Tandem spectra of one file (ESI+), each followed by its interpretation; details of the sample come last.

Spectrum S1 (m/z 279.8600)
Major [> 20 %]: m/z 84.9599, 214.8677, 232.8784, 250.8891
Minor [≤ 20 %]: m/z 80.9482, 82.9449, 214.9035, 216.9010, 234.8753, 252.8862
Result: Likely inorganic or metal-containing ion. It comes off at 80 s.

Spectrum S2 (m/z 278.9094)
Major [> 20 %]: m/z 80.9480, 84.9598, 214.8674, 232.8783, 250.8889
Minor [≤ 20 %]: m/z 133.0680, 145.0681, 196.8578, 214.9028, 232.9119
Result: Likely inorganic or metal-containing ion. It comes off at 83 s.

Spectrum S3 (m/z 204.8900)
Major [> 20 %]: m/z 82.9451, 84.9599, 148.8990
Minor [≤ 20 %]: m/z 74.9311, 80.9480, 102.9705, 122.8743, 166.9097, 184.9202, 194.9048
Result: Likely inorganic or metal-containing ion. It comes off at 83 s.

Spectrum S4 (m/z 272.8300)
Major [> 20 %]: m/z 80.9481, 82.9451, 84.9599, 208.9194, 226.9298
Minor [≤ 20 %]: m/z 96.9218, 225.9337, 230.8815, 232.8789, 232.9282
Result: Likely inorganic or metal-containing ion. It comes off at 88 s.

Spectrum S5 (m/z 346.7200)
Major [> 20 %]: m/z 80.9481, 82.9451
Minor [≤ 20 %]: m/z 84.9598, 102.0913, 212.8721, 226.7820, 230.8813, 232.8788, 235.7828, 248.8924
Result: Likely inorganic or metal-containing ion. It comes off at 88 s.

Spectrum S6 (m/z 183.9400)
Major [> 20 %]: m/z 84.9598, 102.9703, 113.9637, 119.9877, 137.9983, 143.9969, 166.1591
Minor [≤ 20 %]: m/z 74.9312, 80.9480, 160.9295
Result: Likely inorganic or metal-containing ion. It comes off at 91 s.

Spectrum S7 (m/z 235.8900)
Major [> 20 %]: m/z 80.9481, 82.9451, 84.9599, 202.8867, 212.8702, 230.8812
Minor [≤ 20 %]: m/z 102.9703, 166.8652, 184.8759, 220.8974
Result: Likely inorganic or metal-containing ion. It comes off at 92 s.

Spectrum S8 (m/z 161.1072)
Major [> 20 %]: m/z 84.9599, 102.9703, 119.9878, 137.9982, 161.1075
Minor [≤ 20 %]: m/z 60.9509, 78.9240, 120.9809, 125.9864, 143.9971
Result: Tentative composition C10H13N2+. This scan alone may not settle the call. Some main peaks are unassigned, so the spectrum may be mixed. It comes off at 92 s.

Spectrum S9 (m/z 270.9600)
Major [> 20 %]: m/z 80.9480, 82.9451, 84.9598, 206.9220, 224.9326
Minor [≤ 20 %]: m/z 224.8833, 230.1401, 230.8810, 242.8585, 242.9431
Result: Likely inorganic or metal-containing ion. It comes off at 95 s.

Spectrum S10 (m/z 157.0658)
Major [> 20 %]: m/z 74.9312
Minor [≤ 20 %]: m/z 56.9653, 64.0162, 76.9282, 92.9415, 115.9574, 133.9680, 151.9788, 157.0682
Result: Composition C6H14NaOS+; not identified further. This ion alone may not settle the call. Some main peaks are unassigned, so the spectrum may be mixed. It comes off at 97 s.

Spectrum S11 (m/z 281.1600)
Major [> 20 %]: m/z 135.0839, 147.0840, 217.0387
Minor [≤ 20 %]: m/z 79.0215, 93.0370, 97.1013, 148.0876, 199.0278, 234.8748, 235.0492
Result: Tentative composition C12H25O7+. This scan alone may not settle the call. Some main peaks are unassigned, so the spectrum may be mixed. It comes off at 98 s.

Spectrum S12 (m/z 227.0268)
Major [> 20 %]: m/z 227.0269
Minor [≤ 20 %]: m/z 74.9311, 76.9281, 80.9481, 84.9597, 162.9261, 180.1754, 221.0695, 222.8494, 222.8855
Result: Likely inorganic or metal-containing ion. It comes off at 99 s.

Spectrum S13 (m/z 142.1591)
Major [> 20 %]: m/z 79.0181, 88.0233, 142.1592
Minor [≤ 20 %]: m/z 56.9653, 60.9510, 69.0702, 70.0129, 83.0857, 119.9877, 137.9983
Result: Composition C9H20N+; not identified further. It comes off at 101 s.

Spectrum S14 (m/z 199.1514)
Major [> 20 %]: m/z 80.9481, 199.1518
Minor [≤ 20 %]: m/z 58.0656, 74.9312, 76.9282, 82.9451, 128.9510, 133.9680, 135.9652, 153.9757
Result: By mass alone: 58.0656 C3H8N+. It comes off at 103 s.

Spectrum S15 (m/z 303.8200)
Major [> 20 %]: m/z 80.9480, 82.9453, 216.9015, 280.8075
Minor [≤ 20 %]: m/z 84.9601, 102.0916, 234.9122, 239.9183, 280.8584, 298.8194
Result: Likely inorganic or metal-containing ion. It comes off at 103 s.

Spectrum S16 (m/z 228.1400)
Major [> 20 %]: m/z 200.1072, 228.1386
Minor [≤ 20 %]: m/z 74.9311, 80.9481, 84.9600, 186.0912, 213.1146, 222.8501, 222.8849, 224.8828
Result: Ion C15H18NO+, likely [M+H]+ of C15H17NO; structure open. It comes off at 104 s.

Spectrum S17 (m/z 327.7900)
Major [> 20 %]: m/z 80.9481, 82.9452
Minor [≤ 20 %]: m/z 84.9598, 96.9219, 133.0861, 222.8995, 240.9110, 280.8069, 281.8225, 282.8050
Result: Likely inorganic or metal-containing ion. It comes off at 104 s.

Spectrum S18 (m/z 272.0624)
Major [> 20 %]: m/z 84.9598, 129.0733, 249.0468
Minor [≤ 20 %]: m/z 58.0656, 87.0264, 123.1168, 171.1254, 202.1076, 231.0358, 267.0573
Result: By mass alone: 58.0656 C3H8N+. It comes off at 110 s.

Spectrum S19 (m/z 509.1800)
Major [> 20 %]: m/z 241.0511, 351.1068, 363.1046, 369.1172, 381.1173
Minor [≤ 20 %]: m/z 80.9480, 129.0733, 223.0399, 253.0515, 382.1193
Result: Ranked ion formulas (unconfirmed): C20H33N2O11S+ (96% of fragment height). It comes off at 110 s.

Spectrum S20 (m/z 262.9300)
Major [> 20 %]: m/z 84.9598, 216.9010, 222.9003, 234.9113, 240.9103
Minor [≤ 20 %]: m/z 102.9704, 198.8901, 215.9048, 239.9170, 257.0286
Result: Likely inorganic or metal-containing ion. It comes off at 113 s.

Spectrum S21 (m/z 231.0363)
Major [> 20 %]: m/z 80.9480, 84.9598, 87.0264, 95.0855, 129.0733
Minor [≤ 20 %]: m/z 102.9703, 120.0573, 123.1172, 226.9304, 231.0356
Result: Unknown. It comes off at 115 s.

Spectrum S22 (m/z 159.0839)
Major [> 20 %]: m/z 109.1013 [C8H13+ (H2OS lost)], 159.0840 [C8H15OS+ precursor]
Minor [≤ 20 %]: m/z 62.9903 [CH3OS+ (C7H12 lost)], 67.0546 [C5H7+ (C3H8OS lost)], 76.9282, 77.0058 [C2H5OS+ (C6H10 lost)], 97.1012 [C7H13+ (CH2OS lost)], 107.0856 [C8H11+ (H4OS lost)], 117.9905, 136.0011
Result: Ion C8H15OS+, likely [M+H]+ of C8H14OS; structure open. It comes off at 120 s.
Ranked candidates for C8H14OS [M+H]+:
  1-oxido-4-propan-2-ylidenethian-1-ium, CC(C)=C1CC[S+]([O-])CC1, p=5%
  O=S=CCC1CCCCC1 (in silico), p=5%
  not listed, p=90%

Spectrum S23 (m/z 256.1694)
Major [> 20 %]: m/z 214.1228 [C14H16NO+ (C3H6 lost)], 241.1462 [C16H19NO+•], 256.1696 [C17H22NO+ precursor]
Minor [≤ 20 %]: m/z 80.9480, 84.9599, 200.1073 [C13H14NO+ (C4H8 lost)], 227.1306 [C15H17NO+•], 232.8785, 232.9291, 250.8889
Result: Composition C17H22NO+; not identified further. This scan alone may not settle the call. It comes off at 128 s.

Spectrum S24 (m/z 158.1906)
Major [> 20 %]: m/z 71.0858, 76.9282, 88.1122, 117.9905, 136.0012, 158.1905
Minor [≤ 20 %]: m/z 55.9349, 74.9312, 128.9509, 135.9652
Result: Ion C10H24N+, likely [M+H]+ of C10H23N; structure open. Some main peaks are unassigned, so the spectrum may be mixed. It comes off at 133 s.

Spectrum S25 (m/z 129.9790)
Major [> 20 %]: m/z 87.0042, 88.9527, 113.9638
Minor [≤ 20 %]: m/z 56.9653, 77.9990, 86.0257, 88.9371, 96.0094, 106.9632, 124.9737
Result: Unknown. It comes off at 137 s.

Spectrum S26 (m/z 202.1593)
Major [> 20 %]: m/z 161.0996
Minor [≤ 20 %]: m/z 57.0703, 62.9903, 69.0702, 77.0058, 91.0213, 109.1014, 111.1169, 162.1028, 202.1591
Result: Composition C14H20N+; not identified further. This scan alone may not settle the call. Some main peaks are unassigned, so the spectrum may be mixed. It comes off at 137 s.

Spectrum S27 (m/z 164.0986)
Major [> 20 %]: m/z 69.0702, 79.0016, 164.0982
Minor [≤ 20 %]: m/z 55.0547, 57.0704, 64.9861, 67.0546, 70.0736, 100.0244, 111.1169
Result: No annotation. It comes off at 141 s.

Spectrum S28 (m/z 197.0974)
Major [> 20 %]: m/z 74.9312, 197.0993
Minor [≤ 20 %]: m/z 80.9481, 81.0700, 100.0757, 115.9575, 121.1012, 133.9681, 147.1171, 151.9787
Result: By mass alone: 147.1171 C11H15+, 121.1012 C9H13+. It comes off at 150 s.

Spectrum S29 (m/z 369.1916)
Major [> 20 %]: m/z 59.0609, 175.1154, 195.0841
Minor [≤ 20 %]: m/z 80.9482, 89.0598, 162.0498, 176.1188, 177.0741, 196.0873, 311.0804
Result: By mass alone: 89.0598 C4H9O2+, 59.0609 C2H7N2+. It comes off at 156 s.

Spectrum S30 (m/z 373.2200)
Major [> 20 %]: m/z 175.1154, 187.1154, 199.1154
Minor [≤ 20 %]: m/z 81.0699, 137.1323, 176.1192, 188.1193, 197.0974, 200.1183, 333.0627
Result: Composition C17H34NaO7+; not identified further. This ion alone may not settle the call. Some main peaks are unassigned, so the spectrum may be mixed. It comes off at 156 s.

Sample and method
Source given for the study: environmental samples
Mass spectrometer: Q Exactive
Study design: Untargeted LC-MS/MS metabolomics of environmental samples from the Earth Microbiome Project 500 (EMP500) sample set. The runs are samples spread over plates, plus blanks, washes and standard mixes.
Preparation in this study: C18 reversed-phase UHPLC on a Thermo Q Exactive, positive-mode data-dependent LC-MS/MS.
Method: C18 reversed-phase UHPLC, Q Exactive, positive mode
Study: EMP 500 Metabolomics
